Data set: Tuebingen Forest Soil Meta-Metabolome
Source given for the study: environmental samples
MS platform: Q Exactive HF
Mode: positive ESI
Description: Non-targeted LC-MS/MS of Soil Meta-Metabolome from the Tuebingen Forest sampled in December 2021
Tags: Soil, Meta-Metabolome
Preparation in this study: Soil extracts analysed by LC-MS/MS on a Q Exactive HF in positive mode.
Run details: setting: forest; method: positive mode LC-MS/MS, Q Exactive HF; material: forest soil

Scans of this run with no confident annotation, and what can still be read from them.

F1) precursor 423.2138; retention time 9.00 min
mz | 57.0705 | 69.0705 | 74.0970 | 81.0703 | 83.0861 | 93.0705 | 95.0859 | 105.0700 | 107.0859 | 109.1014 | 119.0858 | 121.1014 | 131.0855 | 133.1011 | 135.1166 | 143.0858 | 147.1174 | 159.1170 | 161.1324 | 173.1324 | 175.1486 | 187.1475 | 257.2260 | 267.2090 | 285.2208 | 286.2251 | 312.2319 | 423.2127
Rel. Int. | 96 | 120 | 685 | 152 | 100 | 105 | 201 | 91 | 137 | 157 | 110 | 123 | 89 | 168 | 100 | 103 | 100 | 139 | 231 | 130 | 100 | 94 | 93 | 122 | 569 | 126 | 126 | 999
assignment | C4H9+ | C5H9+ | - | C6H9+ | C6H11+ | C7H9+ | C7H11+ | C8H9+ | C8H11+ | C8H13+ | C9H11+ | - | - | - | - | C11H11+ | - | - | C12H17+ | - | C13H19+ | C14H19+ | C19H29+ | - | C20H29O+ | - | - | precursor
-> Composition C24H32NaO5+; not identified further. This ion alone may not settle the call.

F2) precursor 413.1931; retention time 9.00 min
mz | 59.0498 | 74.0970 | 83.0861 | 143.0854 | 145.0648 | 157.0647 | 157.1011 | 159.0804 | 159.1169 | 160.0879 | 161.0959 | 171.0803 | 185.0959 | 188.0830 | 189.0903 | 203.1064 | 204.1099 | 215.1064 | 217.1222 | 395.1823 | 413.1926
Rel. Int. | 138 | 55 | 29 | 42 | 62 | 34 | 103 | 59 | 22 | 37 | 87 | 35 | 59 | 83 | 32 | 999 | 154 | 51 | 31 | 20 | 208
assignment | C3H7O+ | - | - | C11H11+ | C10H9O+ | - | C12H13+ | C11H11O+ | - | - | C11H13O+ | - | C13H13O+ | - | - | C13H15O2+ | - | C14H15O2+ | - | - | precursor
-> C22H30NaO6+; most likely C22H30O6 as [M+Na]+. No structure assigned.

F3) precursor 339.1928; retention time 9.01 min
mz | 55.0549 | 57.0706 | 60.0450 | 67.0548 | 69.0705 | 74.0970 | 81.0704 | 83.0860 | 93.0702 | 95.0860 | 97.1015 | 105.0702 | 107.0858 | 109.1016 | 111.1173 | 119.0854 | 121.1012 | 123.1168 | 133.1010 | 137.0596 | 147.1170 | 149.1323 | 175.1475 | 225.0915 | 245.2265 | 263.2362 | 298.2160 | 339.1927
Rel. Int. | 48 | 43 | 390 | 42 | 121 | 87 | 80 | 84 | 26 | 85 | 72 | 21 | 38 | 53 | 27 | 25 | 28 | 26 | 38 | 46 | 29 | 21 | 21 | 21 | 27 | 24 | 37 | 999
assignment | C4H7+ | C4H9+ | - | C5H7+ | C5H9+ | - | C6H9+ | C6H11+ | C7H9+ | C7H11+ | C7H13+ | C8H9+ | C8H11+ | C8H13+ | C8H15+ | C9H11+ | - | C9H15+ | - | C8H9O2+ | - | C11H17+ | C13H19+ | - | - | - | - | precursor
-> C20H28NaO3+; most likely C20H28O3 as [M+Na]+. No structure assigned.

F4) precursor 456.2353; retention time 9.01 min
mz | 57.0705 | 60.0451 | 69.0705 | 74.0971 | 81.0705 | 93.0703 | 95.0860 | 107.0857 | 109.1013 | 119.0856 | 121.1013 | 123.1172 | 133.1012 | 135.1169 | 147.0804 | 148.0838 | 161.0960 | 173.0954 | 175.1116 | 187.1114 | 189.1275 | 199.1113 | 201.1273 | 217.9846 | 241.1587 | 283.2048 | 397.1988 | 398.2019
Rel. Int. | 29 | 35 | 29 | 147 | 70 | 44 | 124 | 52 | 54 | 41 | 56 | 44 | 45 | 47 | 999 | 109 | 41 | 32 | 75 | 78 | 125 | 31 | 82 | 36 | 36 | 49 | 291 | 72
assignment | - | - | - | C4H12N+ | C6H9+ | C7H9+ | C7H11+ | C8H11+ | C8H13+ | C9H11+ | - | C9H15+ | - | - | C10H11O+ | - | C11H13O+ | - | C12H15O+ | C13H15O+ | C13H17O+ | - | C14H17O+ | - | - | - | C22H30NaO5+ loss of C2H5NO | -
-> Best ion formula, uncertain: C24H35NNaO6+. This ion alone may not settle the call.

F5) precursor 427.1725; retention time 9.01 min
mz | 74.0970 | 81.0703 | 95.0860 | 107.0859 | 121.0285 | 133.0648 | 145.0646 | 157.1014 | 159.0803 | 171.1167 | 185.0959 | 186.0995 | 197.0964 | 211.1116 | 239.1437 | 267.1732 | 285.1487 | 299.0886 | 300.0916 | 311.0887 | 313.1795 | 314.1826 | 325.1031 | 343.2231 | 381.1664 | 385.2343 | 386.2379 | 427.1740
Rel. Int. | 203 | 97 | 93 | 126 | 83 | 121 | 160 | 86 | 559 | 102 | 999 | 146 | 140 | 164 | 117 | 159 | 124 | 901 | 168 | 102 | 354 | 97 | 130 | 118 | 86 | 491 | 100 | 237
assignment | - | C6H9+ | C7H11+ | C8H11+ | C7H5O2+ | C9H9O+ | C10H9O+ | C12H13+ | C11H11O+ | - | C13H13O+ | - | C14H13O+ | C15H15O+ | C17H19O+ | - | C18H21O3+ | C15H16NaO5+ | - | C16H16NaO5+ | C20H25O3+ | - | - | - | C21H26NaO5+ loss of CH2O2 | - | - | precursor
-> Best ion formula, uncertain: C22H28NaO7+.

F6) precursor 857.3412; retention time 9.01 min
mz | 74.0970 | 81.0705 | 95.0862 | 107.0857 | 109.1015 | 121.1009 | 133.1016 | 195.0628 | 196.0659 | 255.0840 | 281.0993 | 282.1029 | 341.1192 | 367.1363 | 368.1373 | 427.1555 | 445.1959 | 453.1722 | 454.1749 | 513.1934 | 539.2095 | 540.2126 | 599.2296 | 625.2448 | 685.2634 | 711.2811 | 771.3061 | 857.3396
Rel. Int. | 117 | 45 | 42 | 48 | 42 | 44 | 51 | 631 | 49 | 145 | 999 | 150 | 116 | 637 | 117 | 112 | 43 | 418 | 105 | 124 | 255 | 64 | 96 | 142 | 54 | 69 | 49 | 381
assignment | - | C6H9+ | C7H11+ | C8H11+ | C8H13+ | - | - | C8H12NaO4+ | - | C10H16NaO6+ | C12H18NaO6+ | - | - | C16H24NaO8+ | - | C27H23O5+ | C35H25+ | C20H30NaO10+ | - | C22H34NaO12+ | C24H36NaO12+ | - | - | - | - | - | - | precursor
-> C38H58NaO20+; most likely C38H58O20 as [M+Na]+. No structure assigned.
Possible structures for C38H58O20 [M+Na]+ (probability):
CC(=O)OC(C)CC(=O)OC(C)CC(=O)OC(C)CC(=O)OC(C)CC(=O)OC(C)CC(=O)OC(C)CC(=O)OC(C)CC(=O)OC(C)CC(=O)OC(C)CC(=O)O (in silico), p=22%
something else, p=78%

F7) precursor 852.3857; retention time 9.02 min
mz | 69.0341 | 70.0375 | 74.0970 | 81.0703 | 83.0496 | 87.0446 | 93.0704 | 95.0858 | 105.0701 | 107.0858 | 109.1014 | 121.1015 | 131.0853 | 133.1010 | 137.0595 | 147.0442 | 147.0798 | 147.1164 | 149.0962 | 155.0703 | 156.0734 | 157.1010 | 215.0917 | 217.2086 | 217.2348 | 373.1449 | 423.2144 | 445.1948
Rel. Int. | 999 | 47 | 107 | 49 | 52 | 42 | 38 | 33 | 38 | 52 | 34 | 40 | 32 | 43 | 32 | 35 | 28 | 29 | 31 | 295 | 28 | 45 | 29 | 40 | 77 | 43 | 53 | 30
assignment | C4H5O+ | - | - | C6H9+ | C5H7O+ | C4H7O2+ | - | - | - | C8H11+ | - | - | - | - | - | - | - | - | - | C8H11O3+ | - | C12H13+ | - | - | - | - | - | -
-> C38H62NO20+; most likely C38H58O20 as [M+NH4]+. No structure assigned. This ion alone may not settle the call.

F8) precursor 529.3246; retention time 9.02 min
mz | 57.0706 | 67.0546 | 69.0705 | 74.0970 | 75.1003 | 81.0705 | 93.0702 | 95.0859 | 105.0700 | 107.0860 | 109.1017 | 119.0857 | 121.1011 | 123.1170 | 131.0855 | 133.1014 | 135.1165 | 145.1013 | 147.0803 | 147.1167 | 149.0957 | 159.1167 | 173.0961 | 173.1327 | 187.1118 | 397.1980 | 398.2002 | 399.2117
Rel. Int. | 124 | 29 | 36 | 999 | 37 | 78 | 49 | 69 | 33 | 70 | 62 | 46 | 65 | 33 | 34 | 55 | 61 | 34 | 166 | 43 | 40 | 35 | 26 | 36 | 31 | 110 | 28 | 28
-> Fragments with one fitting formula: 147.0803 C10H11O+, 107.0860 C8H11+, 95.0859 C7H11+.

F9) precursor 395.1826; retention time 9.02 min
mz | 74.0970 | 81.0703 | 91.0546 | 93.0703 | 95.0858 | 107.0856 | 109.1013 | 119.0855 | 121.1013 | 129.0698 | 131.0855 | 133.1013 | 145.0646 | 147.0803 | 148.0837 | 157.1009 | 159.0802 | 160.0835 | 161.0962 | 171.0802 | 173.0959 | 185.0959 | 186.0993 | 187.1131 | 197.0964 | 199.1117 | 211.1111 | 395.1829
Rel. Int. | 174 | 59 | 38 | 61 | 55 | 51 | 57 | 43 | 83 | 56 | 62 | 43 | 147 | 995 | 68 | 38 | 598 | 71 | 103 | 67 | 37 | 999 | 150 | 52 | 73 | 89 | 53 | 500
assignment | - | C6H9+ | - | C7H9+ | C7H11+ | C8H11+ | C8H13+ | C9H11+ | - | C10H9+ | - | - | C10H9O+ | C10H11O+ | - | - | C11H11O+ | - | C11H13O+ | C12H11O+ | - | C13H13O+ | - | - | C14H13O+ | C14H15O+ | C15H15O+ | precursor
-> C22H28NaO5+; most likely C22H28O5 as [M+Na]+. No structure assigned.

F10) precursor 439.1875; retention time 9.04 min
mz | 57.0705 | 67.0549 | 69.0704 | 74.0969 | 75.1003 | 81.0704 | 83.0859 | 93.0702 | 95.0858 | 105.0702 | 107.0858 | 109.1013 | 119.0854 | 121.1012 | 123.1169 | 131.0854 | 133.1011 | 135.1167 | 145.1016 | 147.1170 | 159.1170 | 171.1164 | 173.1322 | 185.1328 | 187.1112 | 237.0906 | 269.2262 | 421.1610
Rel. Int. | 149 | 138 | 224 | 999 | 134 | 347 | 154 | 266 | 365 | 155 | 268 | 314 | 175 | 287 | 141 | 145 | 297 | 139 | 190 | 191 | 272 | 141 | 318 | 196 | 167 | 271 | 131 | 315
assignment | C4H9+ | C5H7+ | C5H9+ | - | - | C6H9+ | C6H11+ | C7H9+ | C7H11+ | C8H9+ | C8H11+ | C8H13+ | C9H11+ | - | C9H15+ | - | - | - | - | - | - | - | - | C14H17+ | C13H15O+ | C16H13O2+ | C20H29+ | -
-> C24H32KO5+; most likely C24H32O5 as [M+K]+. No structure assigned. This ion alone may not settle the call.

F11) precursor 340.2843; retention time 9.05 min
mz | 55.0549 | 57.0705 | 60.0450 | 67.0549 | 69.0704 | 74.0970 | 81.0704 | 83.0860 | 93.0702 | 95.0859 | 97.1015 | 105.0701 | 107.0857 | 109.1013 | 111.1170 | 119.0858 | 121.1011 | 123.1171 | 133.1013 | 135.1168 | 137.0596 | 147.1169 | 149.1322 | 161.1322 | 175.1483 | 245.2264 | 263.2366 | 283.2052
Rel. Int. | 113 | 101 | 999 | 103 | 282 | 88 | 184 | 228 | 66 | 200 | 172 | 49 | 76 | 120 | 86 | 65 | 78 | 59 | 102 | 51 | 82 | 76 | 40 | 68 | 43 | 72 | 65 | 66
assignment | C4H7+ | C4H9+ | C2H6NO+ | C5H7+ | C5H9+ | C4H12N+ | C6H9+ | C6H11+ | C7H9+ | C7H11+ | C7H13+ | C8H9+ | C8H11+ | C8H13+ | C8H15+ | C9H11+ | - | C9H15+ | - | - | C8H9O2+ | - | - | C12H17+ | C13H19+ | C18H29+ loss of C2H9NO3 | C18H31O+ loss of C2H7NO2 | -
-> C20H38NO3+; most likely C20H37NO3 as [M+H]+. No structure assigned.

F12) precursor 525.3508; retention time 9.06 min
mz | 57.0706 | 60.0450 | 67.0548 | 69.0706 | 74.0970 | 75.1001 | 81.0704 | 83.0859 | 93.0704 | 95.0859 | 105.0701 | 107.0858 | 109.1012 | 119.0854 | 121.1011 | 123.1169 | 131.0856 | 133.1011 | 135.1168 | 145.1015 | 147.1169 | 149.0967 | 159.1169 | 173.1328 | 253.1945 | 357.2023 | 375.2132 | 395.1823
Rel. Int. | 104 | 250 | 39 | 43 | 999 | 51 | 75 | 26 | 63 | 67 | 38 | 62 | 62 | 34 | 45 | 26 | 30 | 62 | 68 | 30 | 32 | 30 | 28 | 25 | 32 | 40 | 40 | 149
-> Fragments with one fitting formula: 109.1012 C8H13+, 107.0858 C8H11+, 95.0859 C7H11+, 93.0704 C7H9+, 81.0704 C6H9+.

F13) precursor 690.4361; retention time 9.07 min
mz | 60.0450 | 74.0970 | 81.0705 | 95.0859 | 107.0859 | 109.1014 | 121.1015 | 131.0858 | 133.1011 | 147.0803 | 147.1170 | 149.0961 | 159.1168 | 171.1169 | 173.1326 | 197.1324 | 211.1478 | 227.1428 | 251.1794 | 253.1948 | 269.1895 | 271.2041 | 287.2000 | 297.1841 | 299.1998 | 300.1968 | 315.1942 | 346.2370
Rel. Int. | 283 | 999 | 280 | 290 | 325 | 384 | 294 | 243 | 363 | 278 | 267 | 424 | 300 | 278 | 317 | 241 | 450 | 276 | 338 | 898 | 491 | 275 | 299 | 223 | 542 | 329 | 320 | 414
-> Fragments with one fitting formula: 149.0961 C10H13O+, 147.0803 C10H11O+, 109.1014 C8H13+, 107.0859 C8H11+, 95.0859 C7H11+.

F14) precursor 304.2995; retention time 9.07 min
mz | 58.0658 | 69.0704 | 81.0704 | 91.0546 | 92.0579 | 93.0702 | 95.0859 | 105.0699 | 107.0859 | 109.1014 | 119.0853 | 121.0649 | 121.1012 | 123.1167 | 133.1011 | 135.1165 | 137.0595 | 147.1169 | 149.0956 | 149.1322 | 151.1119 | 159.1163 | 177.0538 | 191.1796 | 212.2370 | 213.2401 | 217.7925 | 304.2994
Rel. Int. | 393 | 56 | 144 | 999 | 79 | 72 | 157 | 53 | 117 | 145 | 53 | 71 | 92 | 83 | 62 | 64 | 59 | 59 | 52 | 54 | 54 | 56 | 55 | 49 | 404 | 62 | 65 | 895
assignment | C3H8N+ | C5H9+ | C6H9+ | C7H7+ | - | C7H9+ | C7H11+ | C8H9+ | C8H11+ | C8H13+ | C9H11+ | - | - | C9H15+ | - | - | - | - | - | C11H17+ | - | - | - | C14H23+ | C14H30N+ loss of C7H8 | - | - | precursor
-> Likely Benzododecinium, CCCCCCCCCCCC[N+](C)(C)Cc1ccccc1 or a close isomer (C21H38N, [M]+). This scan alone may not settle the call.
Possible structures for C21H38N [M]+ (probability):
Benzododecinium, CCCCCCCCCCCC[N+](C)(C)Cc1ccccc1, p=81%
something else, p=19%

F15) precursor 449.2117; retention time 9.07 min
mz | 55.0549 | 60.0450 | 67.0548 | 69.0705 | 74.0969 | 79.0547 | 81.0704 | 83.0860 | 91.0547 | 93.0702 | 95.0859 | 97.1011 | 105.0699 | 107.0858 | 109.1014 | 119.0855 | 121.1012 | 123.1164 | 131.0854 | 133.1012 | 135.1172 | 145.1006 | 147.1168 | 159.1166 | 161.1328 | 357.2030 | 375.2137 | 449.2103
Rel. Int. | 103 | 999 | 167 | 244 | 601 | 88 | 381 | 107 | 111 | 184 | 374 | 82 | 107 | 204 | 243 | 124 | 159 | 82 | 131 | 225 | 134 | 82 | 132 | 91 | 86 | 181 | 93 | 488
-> Fragments with one fitting formula: 161.1328 C12H17+, 119.0855 C9H11+, 109.1014 C8H13+, 107.0858 C8H11+, 105.0699 C8H9+, 97.1011 C7H13+, 95.0859 C7H11+, 93.0702 C7H9+, 91.0547 C7H7+, 83.0860 C6H11+, 81.0704 C6H9+, 79.0547 C6H7+, 74.0969 C4H12N+.

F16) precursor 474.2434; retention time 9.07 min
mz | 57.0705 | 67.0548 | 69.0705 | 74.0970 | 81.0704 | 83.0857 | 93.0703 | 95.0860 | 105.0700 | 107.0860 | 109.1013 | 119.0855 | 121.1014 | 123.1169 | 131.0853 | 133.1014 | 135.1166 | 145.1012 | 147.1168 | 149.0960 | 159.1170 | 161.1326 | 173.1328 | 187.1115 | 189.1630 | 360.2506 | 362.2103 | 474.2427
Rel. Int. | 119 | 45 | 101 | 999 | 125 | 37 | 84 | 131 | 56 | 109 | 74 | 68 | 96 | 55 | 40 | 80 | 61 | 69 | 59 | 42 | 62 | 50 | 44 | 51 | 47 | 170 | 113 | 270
assignment | C4H9+ | C5H7+ | C5H9+ | C4H12N+ | C6H9+ | - | C7H9+ | C7H11+ | C8H9+ | C8H11+ | C8H13+ | C9H11+ | - | C9H15+ | - | - | - | - | - | C10H13O+ | - | C12H17+ | - | C13H15O+ | C14H21+ | - | - | precursor
-> Best ion formula, uncertain: C21H36N3O9+. This spectrum alone may not be enough to confirm it.
Possible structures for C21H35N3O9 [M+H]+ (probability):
CC(C)C(NCC(=O)C(O)C(O)C(O)CO)C(=O)N1CCCC1C(=O)N1CCCC1C(=O)O (in silico), p=10%
something else, p=90%

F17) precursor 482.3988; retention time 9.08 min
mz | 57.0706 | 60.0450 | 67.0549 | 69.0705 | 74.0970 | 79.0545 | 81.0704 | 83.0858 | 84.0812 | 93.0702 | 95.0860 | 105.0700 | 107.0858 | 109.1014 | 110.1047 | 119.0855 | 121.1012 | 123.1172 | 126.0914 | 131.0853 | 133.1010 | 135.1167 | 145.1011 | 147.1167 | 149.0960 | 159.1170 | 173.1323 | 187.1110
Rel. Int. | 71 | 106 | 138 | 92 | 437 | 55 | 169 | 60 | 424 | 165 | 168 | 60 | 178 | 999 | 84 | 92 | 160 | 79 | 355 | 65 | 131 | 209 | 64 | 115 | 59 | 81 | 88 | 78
assignment | C4H9+ | C2H6NO+ | C5H7+ | C5H9+ | C4H12N+ | C6H7+ | C6H9+ | C6H11+ | C5H10N+ | C7H9+ | C7H11+ | C8H9+ | C8H11+ | C8H13+ | - | C9H11+ | - | C9H15+ | C7H12NO+ | - | - | - | - | - | C10H13O+ | - | - | C13H15O+
-> Composition C32H52NO2+; not identified further. This scan alone may not settle the call.

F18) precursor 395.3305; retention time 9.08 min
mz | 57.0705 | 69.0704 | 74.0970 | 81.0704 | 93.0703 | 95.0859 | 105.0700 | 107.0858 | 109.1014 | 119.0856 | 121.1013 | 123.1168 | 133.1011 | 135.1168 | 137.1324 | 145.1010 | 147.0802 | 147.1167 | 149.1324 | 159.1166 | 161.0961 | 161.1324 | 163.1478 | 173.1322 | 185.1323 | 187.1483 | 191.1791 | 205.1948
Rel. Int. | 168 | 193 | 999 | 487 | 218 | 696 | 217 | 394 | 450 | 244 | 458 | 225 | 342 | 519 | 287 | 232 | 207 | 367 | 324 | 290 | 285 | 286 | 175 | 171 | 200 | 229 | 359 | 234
assignment | C4H9+ | C5H9+ | - | C6H9+ | C7H9+ | C7H11+ | C8H9+ | C8H11+ | C8H13+ | C9H11+ | - | C9H15+ | - | - | C10H17+ | - | C10H11O+ | - | C11H17+ | - | C11H13O+ | C12H17+ | C12H19+ | - | C14H17+ | C14H19+ | C14H23+ | C15H25+
-> Best ion formula, uncertain: C28H43O+.
Possible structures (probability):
1alpha-hydroxyvitamin D2, C=C1C(=CC=C2CCCC3(C)C2CCC3C(C)C=CC(C)C(C)C)CC(O)CC1O as [M+H-H2O]+, p=20%
ergosta-5,7,22,24(28)-tetraen-3beta-ol, C=C(C=CC(C)C1CCC2C3=CC=C4CC(O)CCC4(C)C3CCC21C)C(C)C as [M+H]+, p=3%
something else, p=77%

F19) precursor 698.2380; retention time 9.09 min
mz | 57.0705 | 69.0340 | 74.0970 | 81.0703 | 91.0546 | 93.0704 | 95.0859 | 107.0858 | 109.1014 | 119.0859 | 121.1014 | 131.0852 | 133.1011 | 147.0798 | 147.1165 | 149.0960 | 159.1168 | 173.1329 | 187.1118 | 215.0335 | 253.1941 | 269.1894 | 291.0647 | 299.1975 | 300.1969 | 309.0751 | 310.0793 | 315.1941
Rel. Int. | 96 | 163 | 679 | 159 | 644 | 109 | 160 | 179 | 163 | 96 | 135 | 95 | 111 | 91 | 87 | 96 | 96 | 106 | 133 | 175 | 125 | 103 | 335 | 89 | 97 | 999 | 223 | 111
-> Fragments with one fitting formula: 149.0960 C10H13O+, 119.0859 C9H11+, 109.1014 C8H13+, 107.0858 C8H11+, 95.0859 C7H11+, 91.0546 C7H7+, 81.0703 C6H9+.
